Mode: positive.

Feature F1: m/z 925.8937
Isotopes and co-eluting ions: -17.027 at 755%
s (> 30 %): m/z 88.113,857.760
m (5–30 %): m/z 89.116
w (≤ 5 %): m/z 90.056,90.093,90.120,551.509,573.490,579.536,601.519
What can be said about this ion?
Tentative composition C57H117N2O6+. This ion alone may not settle the call. It comes off at 17.4 min. CE 25.

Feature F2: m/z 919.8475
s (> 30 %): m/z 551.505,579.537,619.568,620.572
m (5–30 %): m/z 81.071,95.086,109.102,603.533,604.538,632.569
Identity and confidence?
Fragments with one fitting formula: 109.102 C8H13+, 95.086 C7H11+, 81.071 C6H9+. Formula: undetermined. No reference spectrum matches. It comes off at 17.4 min. CE 25.

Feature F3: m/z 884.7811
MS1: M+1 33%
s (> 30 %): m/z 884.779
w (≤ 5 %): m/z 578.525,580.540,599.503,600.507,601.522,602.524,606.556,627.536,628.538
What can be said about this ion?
The ion is C55H104NaO6+. What was isolated is the M+1 isotope of that ion. It comes off at 17.4 min. CE 25.

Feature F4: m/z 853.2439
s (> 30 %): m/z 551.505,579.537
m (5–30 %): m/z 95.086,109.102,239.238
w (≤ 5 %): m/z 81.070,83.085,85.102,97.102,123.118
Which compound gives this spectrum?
Fragments with one fitting formula: 109.102 C8H13+, 95.086 C7H11+. Formula: undetermined. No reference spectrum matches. The spectrum may be mixed. It comes off at 17.4 min. CE 25.

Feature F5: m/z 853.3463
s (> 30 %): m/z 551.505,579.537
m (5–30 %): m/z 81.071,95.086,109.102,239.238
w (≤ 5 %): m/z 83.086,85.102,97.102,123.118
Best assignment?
Fragments with one fitting formula: 109.102 C8H13+, 95.086 C7H11+, 81.071 C6H9+. Formula: undetermined. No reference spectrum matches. The spectrum may be mixed. It comes off at 17.4 min. CE 25.

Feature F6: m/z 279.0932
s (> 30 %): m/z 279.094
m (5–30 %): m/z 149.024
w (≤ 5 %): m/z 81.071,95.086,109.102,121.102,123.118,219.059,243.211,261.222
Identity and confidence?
Tentative composition C18H16OP+. It comes off at 17.4 min. CE 25.

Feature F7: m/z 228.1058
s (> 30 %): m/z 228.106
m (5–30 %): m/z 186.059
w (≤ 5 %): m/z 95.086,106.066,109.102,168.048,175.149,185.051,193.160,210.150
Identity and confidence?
Mass differences fit C3H6 to 186.059. Fragments with one fitting formula: 109.102 C8H13+, 106.066 C7H8N+, 95.086 C7H11+. Formula: undetermined. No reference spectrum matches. It comes off at 17.4 min. CE 25.

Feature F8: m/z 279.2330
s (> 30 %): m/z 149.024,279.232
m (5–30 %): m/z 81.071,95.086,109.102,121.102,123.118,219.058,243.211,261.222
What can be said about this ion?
Fragments: 109.102 C8H13+, 95.086 C7H11+, 81.071 C6H9+. The ion is C18H31O2+. It comes off at 17.4 min. CE 25.

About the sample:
Source: Mus musculus
Acquired on: Thermo Q Exactive Plus Orbitrap
Study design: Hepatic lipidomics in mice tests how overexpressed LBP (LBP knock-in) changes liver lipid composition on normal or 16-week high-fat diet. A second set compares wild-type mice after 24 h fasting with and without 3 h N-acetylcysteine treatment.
Sample metadata: treatment: normal diet; material: liver; time: 16 weeks; genotype: LBP overexpression knock-in (LBP KI/KI); method: positive mode, reversed phase C18
Title: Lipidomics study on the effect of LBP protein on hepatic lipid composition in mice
